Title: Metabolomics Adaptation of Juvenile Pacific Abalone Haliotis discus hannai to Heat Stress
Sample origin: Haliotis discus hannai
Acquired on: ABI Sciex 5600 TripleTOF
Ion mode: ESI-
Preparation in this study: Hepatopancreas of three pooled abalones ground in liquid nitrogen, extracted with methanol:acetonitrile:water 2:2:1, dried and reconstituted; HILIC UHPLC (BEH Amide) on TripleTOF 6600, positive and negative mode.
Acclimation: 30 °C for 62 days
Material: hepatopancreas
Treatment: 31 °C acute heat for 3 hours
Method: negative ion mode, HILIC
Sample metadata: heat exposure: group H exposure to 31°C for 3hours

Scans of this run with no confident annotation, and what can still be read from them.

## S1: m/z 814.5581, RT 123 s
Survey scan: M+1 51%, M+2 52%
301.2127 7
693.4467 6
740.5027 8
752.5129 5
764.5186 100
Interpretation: Tentative composition C44H81NO10P-.

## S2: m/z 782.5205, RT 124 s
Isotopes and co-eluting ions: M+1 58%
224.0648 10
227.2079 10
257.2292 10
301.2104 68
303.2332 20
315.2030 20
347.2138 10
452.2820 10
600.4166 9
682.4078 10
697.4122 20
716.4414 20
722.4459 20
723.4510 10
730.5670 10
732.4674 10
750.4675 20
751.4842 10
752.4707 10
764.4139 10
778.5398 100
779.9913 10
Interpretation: Losses from the precursor: CH5N to 751.4842, C3H9N to 723.4510. Formula: undetermined. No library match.

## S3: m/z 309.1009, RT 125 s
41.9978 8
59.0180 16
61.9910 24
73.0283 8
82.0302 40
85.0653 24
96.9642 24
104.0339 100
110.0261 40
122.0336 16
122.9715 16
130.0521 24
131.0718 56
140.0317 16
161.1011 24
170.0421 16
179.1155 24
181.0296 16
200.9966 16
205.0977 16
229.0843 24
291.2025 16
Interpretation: Low-mass fragments fit 130.0521 C5H8NO3-, 110.0261 C5H4NO2-. Formula: undetermined. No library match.

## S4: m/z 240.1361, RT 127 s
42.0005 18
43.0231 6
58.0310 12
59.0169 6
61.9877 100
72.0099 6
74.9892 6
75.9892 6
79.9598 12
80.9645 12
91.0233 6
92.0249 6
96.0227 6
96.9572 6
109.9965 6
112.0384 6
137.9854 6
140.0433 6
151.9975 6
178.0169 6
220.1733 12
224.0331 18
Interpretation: Low-mass fragments fit 72.0099 C2H2NO2-, 58.0310 C2H4NO-. Formula: undetermined. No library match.

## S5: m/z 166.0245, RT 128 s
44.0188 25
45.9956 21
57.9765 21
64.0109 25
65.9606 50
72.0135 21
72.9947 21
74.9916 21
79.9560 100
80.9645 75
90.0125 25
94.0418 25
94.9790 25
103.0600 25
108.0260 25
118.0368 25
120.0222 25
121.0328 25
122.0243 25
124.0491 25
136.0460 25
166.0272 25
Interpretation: Low-mass fragments fit 72.9947 C2HO3-. Formula: undetermined. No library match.

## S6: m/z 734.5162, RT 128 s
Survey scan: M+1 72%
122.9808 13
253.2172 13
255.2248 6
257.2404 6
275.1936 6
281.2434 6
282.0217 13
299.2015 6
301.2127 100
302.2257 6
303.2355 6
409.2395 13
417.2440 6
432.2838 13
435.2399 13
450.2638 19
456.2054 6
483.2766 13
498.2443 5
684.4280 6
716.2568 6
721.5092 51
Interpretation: Formula candidates: C42H73NO7P- 0.15. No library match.

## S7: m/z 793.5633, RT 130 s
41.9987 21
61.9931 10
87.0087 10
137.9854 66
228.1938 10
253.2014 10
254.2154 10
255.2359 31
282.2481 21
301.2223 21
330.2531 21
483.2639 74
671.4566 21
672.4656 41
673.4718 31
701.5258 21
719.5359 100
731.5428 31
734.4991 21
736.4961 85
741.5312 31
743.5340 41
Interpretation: Losses from the precursor: C3H9N to 734.4991. Low-mass fragments fit 87.0087 C3H3O3-. Formula: undetermined. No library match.

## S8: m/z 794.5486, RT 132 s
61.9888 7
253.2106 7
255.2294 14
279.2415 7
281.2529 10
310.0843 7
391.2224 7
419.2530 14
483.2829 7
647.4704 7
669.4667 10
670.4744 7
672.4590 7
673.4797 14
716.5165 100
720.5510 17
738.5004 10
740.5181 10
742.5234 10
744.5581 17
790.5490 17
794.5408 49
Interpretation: Losses from the precursor: C4H8 to 738.5004, C2H2O3 to 720.5510. Formula: undetermined. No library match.

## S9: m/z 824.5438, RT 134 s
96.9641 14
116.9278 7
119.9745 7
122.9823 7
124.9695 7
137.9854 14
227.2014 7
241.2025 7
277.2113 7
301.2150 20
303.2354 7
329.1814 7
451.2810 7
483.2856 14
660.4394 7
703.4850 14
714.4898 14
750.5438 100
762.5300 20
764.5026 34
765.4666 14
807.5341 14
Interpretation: A weak lead: PC 36:5, C44H78NO8P, [M+HCOO]-.
Peaks: 750.5438 C43H77NO7P- (loss of C2H2O3); 714.4898 C42H69NO6P-; 660.4394 C38H63NO6P-; 303.2354 C20H31O2-; 227.2014 C14H27O2-

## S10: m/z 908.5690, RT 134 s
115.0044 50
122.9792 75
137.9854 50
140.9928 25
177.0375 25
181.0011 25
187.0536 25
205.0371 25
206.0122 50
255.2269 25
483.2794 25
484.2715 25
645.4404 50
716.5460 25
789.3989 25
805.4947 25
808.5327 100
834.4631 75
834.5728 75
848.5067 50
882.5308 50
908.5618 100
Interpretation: Losses from the precursor: C2H2O3 to 834.5728. Low-mass fragments fit 115.0044 C4H3O4-. Formula: undetermined. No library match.

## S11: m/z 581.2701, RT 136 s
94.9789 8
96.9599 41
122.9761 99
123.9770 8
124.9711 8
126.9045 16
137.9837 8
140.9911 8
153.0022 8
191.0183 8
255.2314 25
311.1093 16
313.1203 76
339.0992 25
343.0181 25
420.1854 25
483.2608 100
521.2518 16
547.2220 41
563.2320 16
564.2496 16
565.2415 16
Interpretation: Losses from the precursor: NH3 to 564.2496, C2H4O2 to 521.2518. Formula: undetermined. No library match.

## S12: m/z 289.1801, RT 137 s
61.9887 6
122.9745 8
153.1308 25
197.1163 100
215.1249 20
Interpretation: Tentative composition C18H25O3-. Some main peaks are unassigned, so the spectrum may be mixed.

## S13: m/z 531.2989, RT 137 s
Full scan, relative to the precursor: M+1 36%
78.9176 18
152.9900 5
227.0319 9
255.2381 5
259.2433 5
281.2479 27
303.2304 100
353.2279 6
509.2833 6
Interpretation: Tentative composition C30H43O8-. A better scan would help confirm this.

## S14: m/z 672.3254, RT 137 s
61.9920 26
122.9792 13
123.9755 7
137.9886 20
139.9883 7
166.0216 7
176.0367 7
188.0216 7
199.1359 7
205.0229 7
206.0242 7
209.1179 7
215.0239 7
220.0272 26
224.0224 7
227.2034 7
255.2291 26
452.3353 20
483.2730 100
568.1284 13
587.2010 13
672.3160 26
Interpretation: Formula candidates: C29H56NO12P2- 0.11. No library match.

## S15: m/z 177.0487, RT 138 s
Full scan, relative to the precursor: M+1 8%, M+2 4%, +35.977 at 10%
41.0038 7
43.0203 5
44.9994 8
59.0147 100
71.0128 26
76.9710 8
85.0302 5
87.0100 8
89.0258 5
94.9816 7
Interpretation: Low-mass fragments fit 71.0128 C3H3O2-. Formula: undetermined. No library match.

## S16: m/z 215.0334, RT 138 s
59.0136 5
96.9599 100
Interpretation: Likely inorganic or metal-containing ion.

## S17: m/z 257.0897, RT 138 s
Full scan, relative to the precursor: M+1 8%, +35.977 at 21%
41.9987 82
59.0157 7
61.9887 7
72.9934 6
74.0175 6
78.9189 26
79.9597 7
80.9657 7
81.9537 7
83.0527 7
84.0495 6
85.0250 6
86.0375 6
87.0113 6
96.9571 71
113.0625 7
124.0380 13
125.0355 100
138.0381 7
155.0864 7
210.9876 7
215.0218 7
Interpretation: Low-mass fragments fit 72.9934 C2HO3-, 59.0157 C2H3O2-. Formula: undetermined. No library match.

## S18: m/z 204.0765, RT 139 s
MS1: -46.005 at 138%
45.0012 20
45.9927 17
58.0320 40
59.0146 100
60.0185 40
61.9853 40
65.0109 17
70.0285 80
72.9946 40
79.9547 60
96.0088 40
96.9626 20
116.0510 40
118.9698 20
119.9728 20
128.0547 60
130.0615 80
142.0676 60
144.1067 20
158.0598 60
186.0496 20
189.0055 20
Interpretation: Low-mass fragments fit 59.0146 C2H3O2-. Formula: undetermined. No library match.

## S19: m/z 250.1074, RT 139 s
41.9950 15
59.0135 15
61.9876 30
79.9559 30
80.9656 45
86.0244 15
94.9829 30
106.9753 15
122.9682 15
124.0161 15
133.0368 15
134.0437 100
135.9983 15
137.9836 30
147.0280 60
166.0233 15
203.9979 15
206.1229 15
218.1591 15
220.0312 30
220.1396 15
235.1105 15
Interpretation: Low-mass fragments fit 86.0244 C3H4NO2-, 59.0135 C2H3O2-. Formula: undetermined. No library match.

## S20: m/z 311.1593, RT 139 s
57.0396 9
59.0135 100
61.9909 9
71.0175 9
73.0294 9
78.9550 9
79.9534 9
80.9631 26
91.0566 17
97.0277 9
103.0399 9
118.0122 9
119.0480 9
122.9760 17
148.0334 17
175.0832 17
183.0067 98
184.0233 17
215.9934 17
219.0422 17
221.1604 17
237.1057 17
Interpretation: Low-mass fragments fit 103.0399 C4H7O3-, 91.0566 C7H7-, 73.0294 C3H5O2-, 59.0135 C2H3O2-. Formula: undetermined. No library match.

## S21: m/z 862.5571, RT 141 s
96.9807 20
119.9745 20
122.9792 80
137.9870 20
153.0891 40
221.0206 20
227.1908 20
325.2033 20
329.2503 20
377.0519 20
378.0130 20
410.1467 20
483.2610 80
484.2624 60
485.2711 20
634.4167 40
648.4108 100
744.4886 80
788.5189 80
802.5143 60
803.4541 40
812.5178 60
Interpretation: A weak lead: PC 38:7, C46H78NO8P, [M+CH3COO]-. The spectrum may be mixed.

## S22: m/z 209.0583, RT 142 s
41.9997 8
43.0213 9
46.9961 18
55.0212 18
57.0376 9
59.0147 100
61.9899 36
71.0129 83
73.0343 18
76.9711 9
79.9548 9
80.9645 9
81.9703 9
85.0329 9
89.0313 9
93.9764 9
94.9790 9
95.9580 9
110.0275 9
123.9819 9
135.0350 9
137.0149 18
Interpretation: Low-mass fragments fit 71.0129 C3H3O2-, 59.0147 C2H3O2-. Formula candidates: C6H13N2O4S- 0.28. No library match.
